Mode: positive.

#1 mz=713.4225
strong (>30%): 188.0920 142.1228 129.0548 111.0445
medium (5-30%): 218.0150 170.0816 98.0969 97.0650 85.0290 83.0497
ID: Tentative composition C36H61N2O12+. tR 4.7 min.
Annotated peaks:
  83.0497 C5H7O+
  85.0290 C4H5O2+
  97.0650 C6H9O+
  98.0969 C6H12N+
  111.0445 C6H7O2+
  129.0548 C6H9O3+
  142.1228 C8H16NO+
  170.0816 C8H12NO3+
  188.0920 C8H14NO4+
  218.0150 C3H8NO10+

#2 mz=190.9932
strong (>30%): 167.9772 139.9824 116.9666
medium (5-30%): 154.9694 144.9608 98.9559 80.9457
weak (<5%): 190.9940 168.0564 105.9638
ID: Likely inorganic or metal-containing ion. tR 4.7 min.

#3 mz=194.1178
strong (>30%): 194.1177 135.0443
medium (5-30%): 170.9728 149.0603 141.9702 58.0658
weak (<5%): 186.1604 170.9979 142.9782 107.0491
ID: C11H16NO2+; most likely C11H15NO2 as [M+H]+. No structure assigned. This scan alone may not settle the call. tR 4.8 min.
Ranked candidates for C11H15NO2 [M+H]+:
  0.09 1,3-Benzodioxolylbutanamine, CCC(N)Cc1ccc2c(c1)OCO2
  0.06 CNC(C)Cc1cccc(C(=O)O)c1 (in silico)
  0.85 other
Annotated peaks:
  58.0658 C3H8N+
  107.0491 C7H7O+
  135.0443 C8H7O2+
  149.0603 C9H9O2+
  194.1177 C11H16NO2+ (precursor)

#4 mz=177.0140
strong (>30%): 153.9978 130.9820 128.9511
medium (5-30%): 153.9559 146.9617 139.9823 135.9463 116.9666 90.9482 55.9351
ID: Likely inorganic or metal-containing ion. tR 4.8 min.

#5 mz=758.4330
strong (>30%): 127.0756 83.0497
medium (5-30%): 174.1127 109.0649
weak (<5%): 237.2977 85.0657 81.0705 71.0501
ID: [M+H]+ of C38H63NO14; a weak lead is CCC(=O)OC1C=CC=CCC(C)OC(=O)CC(O)C(OC)C(OC2OC(C)C(OC3CC(C)(O)C(O)C(C)O3)C(N(C)C)C2O)C(CC=O)CC1C or something close to it. tR 4.9 min.
Ranked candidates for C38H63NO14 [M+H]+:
  0.16 Leucomycin A7, CCC(=O)OC1C(C)OC(OC2C(C)OC(OC3C(CC=O)CC(C)C(O)C=CC=CCC(C)OC(=O)CC(O)C3OC)C(O)C2N(C)C)CC1(C)O
  0.03 CCC(=O)OC1C=CC=CCC(C)OC(=O)CC(O)C(OC)C(OC2OC(C)C(OC3CC(C)(O)C(O)C(C)O3)C(N(C)C)C2O)C(CC=O)CC1C
  0.81 other
Annotated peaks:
  81.0705 C6H9+
  83.0497 C5H7O+
  109.0649 C7H9O+
  127.0756 C7H11O2+
  174.1127 C8H16NO3+

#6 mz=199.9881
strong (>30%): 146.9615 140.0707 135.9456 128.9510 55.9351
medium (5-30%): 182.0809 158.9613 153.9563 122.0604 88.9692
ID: Likely inorganic or metal-containing ion. tR 4.9 min.

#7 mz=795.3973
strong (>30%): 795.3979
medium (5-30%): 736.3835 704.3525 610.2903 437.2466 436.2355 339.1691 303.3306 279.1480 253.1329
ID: Tentative composition C45H55N4O9+. This scan alone may not settle the call. tR 5.0 min.

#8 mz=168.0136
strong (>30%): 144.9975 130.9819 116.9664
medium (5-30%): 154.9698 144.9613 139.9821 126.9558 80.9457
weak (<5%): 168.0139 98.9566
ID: Likely inorganic or metal-containing ion. tR 5.0 min.

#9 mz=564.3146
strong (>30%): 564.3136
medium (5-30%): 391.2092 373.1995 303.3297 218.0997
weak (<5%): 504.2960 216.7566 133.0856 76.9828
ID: Tentative composition C28H47NNaO9+. tR 5.0 min.
Annotated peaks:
  133.0856 C6H13O3+
  218.0997 C7H17NNaO5+
  373.1995 C20H30NaO5+
  391.2092 C20H32NaO6+
  504.2960 C28H42NO7+
  564.3136 C28H47NNaO9+ (precursor)

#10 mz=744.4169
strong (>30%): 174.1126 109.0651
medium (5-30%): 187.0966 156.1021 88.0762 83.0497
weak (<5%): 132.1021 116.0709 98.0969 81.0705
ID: [M+H]+ of C37H61NO14; best candidate, uncertain: Leucomycin A9, COC1C(O)CC(=O)OC(C)CC=CC=CC(O)C(C)CC(CC=O)C1OC1OC(C)C(OC2CC(C)(O)C(OC(C)=O)C(C)O2)C(N(C)C)C1O. tR 5.0 min.
Ranked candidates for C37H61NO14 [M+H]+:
  0.69 Leucomycin A9, COC1C(O)CC(=O)OC(C)CC=CC=CC(O)C(C)CC(CC=O)C1OC1OC(C)C(OC2CC(C)(O)C(OC(C)=O)C(C)O2)C(N(C)C)C1O
  0.04 COC1C(OC(C)=O)CC(=O)OC(C)CC=CC=CC(O)C(C)CC(CC=O)C1OC1OC(C)C(OC2CC(C)(O)C(O)C(C)O2)C(N(C)C)C1O
  0.27 other
Annotated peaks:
  83.0497 C5H7O+
  88.0762 C4H10NO+
  109.0651 C7H9O+
  116.0709 C5H10NO2+
  156.1021 C8H14NO2+
  174.1126 C8H16NO3+
  187.0966 C9H15O4+

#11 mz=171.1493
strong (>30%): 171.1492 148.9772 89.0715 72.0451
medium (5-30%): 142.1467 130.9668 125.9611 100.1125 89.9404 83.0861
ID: C9H19N2O+; most likely C9H18N2O as [M+H]+. No structure assigned. tR 5.1 min.
Ranked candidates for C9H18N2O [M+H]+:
  0.49 3-Cyclohexyl-1,1-dimethylurea, CN(C)C(=O)NC1CCCCC1
  0.51 other
Annotated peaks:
  72.0451 C3H6NO+
  83.0861 C6H11+
  89.0715 C3H9N2O+
  100.1125 C6H14N+
  171.1492 C9H19N2O+ (precursor)

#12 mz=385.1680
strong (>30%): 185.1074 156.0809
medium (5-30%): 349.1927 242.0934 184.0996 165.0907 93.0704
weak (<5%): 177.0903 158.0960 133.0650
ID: Tentative composition C22H26ClN2O2+. tR 5.1 min.
Annotated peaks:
  93.0704 C7H9+
  156.0809 C11H10N+
  165.0907 C10H13O2+
  185.1074 C12H13N2+

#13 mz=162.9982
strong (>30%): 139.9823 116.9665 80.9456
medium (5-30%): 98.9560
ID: Likely inorganic or metal-containing ion. tR 5.1 min.

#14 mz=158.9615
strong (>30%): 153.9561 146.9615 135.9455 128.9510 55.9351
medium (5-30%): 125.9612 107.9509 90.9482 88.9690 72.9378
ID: Likely inorganic or metal-containing ion. tR 5.2 min.

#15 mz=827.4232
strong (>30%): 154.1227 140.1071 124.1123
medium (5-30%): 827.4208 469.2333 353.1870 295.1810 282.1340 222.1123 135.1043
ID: C46H59N4O10+; most likely C46H58N4O10 as [M+H]+. No structure assigned. tR 5.2 min.
Ranked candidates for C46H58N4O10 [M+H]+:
  0.10 CCC1(O)CC2CN(CCc3c([nH]c4ccccc34)C(C(=O)OC)(c3cc4c(cc3OC)N(C)C3C(O)(C(=O)OC)C(OC(C)=O)C5(CC)C=CC[N+]6([O-])CCC43C56)C2)C1
  0.07 CCC1(O)CC2CC(C(=O)OC)(c3cc4c(cc3OC)N(C)C3C(O)(C(=O)OC)C(OC(C)=O)C5(CC)C=CCN6CCC43C65)c3[nH]c4ccccc4c3CC[N+]([O-])(C2)C1
  0.07 CCC1(O)CC2CN(CCc3c([nH]c4ccccc34)C(C(=O)OC)(c3cc4c(cc3OC)N(C)C3C(O)(C(=O)OC)C(OC(=O)CO)C5(CC)C=CCN6CCC43C65)C2)C1
  0.76 other
Annotated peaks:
  124.1123 C8H14N+
  135.1043 C9H13N+•
  140.1071 C8H14NO+
  154.1227 C9H16NO+
  222.1123 C12H16NO3+
  282.1340 C14H20NO5+
  295.1810 C19H23N2O+
  353.1870 C21H25N2O3+
  469.2333 C26H33N2O6+
  827.4208 C46H59N4O10+ (precursor)

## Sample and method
Acquired on: Q Exactive HF
Preparation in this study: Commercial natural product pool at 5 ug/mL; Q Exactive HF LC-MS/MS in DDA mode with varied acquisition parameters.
Material: commercial natural products pool
Dose: 5 ug/mL
Method: DDA, apex trigger off
Study: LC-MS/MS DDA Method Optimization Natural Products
